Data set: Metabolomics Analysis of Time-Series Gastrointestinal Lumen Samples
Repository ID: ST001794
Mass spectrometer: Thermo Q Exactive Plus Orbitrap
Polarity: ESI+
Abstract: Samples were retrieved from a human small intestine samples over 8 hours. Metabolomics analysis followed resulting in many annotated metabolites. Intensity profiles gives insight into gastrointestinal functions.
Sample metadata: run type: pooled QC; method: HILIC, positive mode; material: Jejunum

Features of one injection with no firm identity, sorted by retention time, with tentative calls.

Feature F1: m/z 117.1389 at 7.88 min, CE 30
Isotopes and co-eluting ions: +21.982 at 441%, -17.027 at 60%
(71.069,100.0);(100.112,55.5) (C6H14N+ (NH3 lost));(58.066,50.5) (C3H8N+ (C3H9N lost));(70.065,29.0);(72.081,28.2) (C4H10N+ (C2H7N lost));(117.139,12.4) (precursor);(73.084,7.1)
-> C6H17N2+; most likely C6H16N2 as [M+H]+. No structure assigned.
Possible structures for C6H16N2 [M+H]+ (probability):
  N',N',2-trimethylpropane-1,3-diamine, CC(CN)CN(C)C (0.11)
  N',N'-dimethylbutane-1,4-diamine, CN(C)CCCCN (0.09)
  something else (0.80)

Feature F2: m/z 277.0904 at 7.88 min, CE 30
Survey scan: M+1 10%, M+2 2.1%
(277.090,100.0) (precursor);(185.042,2.2) (C6H10NaO5+ (C3H8O3 lost));(115.037,1.7) (C3H8NaO3+);(233.087,1.5)
-> [M+Na]+ of C9H18O8; a weak lead is OCC(O)COC1OC(CO)C(O)C(O)C1O or something close to it.
Possible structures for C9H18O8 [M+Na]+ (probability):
  OCC(O)COC1OC(CO)C(O)C(O)C1O (0.51)
  2-(alpha-galactosyl)glycerol, OCC(CO)OC1OC(CO)C(O)C(O)C1O (0.21)
  something else (0.28)

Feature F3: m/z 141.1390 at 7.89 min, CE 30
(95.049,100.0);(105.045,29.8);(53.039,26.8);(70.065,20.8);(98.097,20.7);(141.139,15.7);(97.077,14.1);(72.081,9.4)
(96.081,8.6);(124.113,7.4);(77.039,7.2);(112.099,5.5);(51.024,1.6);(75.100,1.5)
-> C8H17N2+; most likely C8H16N2 as [M+H]+. No structure assigned. Much of the strong signal is not assigned to this ion. The spectrum may be mixed.

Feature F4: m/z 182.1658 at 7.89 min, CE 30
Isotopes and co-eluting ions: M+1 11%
(139.123,100.0) (C8H15N2+ (C2H5N lost));(136.076,46.8);(165.055,24.5);(123.044,13.7);(111.092,13.4) (C6H11N2+ (C4H9N lost));(96.045,9.6);(87.044,8.7);(147.044,7.6)
(119.049,7.5);(97.076,6.4) (C5H9N2+ (C5H11N lost));(72.081,5.1) (C4H10N+);(98.097,4.7) (C6H12N+ (C4H8N2 lost));(182.167,4.6) (precursor);(70.065,1.8);(113.107,1.7);(96.081,1.6)
-> The ion is C10H20N3+. This scan alone may not settle the call.

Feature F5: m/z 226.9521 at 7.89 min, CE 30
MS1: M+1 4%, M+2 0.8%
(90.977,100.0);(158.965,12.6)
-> Probably not a sample metabolite as such: salt cluster ion, C3H3O6Na4+.

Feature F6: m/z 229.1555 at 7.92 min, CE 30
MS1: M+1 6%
(229.155,100.0) (precursor);(142.087,9.0) (C7H12NO2+ (C4H9NO lost));(70.065,3.3) (C4H8N+);(90.977,2.4);(60.081,2.1) (C3H10N+);(92.981,1.4);(124.076,0.6) (C7H10NO+);(200.854,0.6)
-> Tentatively Tmap, CC(C(=O)N1CCCC1C(=O)[O-])[N+](C)(C)C (C11H21N2O3, [M]+).
Possible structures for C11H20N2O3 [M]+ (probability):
  Tmap, CC(C(=O)N1CCCC1C(=O)[O-])[N+](C)(C)C (0.67)
  something else (0.33)

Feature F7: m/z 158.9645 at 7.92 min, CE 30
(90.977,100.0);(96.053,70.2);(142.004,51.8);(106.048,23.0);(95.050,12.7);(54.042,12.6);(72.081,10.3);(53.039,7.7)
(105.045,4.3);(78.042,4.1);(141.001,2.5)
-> No confident formula. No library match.

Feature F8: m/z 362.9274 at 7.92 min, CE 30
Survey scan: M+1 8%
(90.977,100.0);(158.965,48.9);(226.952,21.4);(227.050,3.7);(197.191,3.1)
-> Reads as inorganic or metal-containing ion.

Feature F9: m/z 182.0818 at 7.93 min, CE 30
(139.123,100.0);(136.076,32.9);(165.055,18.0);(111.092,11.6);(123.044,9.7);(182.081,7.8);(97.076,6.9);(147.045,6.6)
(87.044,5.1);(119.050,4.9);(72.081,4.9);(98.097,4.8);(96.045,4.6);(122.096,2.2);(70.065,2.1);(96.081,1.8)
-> The ion is C9H12NO3+. Much of the strong signal is not assigned to this ion. The spectrum may be mixed.

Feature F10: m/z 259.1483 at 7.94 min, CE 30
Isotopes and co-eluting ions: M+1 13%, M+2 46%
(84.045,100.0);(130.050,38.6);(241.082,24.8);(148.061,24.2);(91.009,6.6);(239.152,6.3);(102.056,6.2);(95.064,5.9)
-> By mass alone: 102.056 C4H8NO2+, 84.045 C4H6NO+. Often a marker: 84.045 (glutamate or glutamine fragment); isomers are possible. No confident formula. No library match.

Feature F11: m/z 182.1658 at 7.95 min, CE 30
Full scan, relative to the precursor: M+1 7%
(139.123,100.0) (C8H15N2+ (C2H5N lost));(136.076,18.2);(111.092,11.6) (C6H11N2+ (C4H9N lost));(165.055,8.8);(97.076,7.9) (C5H9N2+ (C5H11N lost));(123.044,5.9);(72.081,5.3) (C4H10N+);(98.097,4.8) (C6H12N+ (C4H8N2 lost))
(182.167,4.5) (precursor);(119.050,3.4);(147.044,3.0);(87.044,2.8);(96.081,2.2);(96.045,2.1);(122.097,1.9);(70.065,1.8)
(113.107,1.2)
-> C10H20N3+; most likely C10H19N3 as [M+H]+. No structure assigned.

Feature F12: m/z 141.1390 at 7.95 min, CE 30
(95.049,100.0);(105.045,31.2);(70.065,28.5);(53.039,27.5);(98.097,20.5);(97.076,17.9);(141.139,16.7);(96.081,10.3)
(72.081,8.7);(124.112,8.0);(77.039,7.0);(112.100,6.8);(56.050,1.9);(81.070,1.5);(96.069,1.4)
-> C8H17N2+; most likely C8H16N2 as [M+H]+. No structure assigned. The spectrum may be mixed.

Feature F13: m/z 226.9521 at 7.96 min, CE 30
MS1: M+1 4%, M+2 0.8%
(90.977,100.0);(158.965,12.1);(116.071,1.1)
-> Probably not a sample metabolite as such: salt cluster ion, C3H3O6Na4+.

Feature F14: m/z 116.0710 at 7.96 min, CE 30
(70.065,100.0) (C4H8N+ (CH2O2 lost));(72.081,80.3) (C4H10N+ (CO2 lost));(116.071,25.9) (precursor);(98.097,2.2);(73.084,1.4);(74.097,1.1)
-> [M+H]+ of C5H9NO2; probably Proline, O=C(O)C1CCCN1 or a near isomer. The spectrum may be mixed.
Possible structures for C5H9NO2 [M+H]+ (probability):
  Proline, O=C(O)C1CCCN1 (0.42)
  something else (0.58)

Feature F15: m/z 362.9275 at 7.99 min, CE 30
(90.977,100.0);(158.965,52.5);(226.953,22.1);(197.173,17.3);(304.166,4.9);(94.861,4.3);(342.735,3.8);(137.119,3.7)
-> Reads as inorganic or metal-containing ion.

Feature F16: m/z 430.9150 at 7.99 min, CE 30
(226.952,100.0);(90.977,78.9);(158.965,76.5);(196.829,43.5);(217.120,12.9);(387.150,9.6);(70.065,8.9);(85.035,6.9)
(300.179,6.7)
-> Reads as inorganic or metal-containing ion.

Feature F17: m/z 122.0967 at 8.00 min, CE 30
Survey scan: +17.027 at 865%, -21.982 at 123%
(122.097,100.0) (precursor);(76.103,1.2);(79.055,1.0) (C6H7+ (C2H5N lost));(94.065,0.9) (C6H8N+ (C2H4 lost));(107.074,0.6) (C7H9N+•);(115.923,0.6)
-> C8H12N+; most likely C8H11N as [M+H]+. No structure assigned.
Possible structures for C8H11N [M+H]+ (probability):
  5-Ethyl-2-methylpyridine, CCc1ccc(C)nc1 (0.24)
  2,4,6-Trimethylpyridine, Cc1cc(C)nc(C)c1 (0.13)
  4-ethylaniline, CCc1ccc(N)cc1 (0.10)
  something else (0.53)

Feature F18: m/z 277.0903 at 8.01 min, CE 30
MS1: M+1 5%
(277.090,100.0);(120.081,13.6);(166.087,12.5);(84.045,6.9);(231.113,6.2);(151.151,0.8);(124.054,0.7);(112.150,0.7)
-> By mass alone: 84.045 C4H6NO+. Often a marker: 84.045 (glutamate or glutamine fragment); isomers are possible. No confident formula. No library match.

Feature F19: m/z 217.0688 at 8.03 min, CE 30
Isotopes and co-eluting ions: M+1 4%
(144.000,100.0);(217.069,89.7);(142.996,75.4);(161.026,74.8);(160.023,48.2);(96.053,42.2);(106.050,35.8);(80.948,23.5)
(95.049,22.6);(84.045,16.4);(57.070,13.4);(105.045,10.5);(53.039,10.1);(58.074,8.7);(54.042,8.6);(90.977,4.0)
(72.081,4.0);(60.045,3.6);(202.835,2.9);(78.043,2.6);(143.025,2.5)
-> By mass alone: 105.045 C6H5N2+, 84.045 C4H6NO+, 57.070 C4H9+, 53.039 C4H5+. Often a marker: 84.045 (glutamate or glutamine fragment); isomers are possible. No confident formula. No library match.
